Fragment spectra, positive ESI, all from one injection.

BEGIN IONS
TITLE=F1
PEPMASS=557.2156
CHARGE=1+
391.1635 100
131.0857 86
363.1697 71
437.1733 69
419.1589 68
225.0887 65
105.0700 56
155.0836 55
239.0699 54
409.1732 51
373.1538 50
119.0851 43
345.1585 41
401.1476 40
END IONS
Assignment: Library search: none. Formula: undetermined. Fragments with one fitting formula: 131.0857 C10H11+, 119.0851 C9H11+, 105.0700 C8H9+. RT = 1611 s

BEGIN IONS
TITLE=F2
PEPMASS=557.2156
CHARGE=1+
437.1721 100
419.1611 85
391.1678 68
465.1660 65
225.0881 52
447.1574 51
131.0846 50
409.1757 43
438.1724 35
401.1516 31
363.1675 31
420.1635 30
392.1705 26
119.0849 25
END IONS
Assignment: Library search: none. Formula: undetermined. Fragments with one fitting formula: 131.0846 C10H11+, 119.0849 C9H11+. RT = 1611 s

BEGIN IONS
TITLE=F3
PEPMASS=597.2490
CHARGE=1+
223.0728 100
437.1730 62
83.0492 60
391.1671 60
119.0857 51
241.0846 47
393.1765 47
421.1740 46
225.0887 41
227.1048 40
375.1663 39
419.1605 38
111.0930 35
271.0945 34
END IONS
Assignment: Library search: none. Formula: undetermined. Fragments with one fitting formula: 119.0857 C9H11+. RT = 1609 s

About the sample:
Sample origin: Sarcandra hainanensis
Instrument: 6520B Q-TOF LC/MS
Material: plant extract
Dataset: UPLC-MS/MS data of Sarcandra hainanensis extract
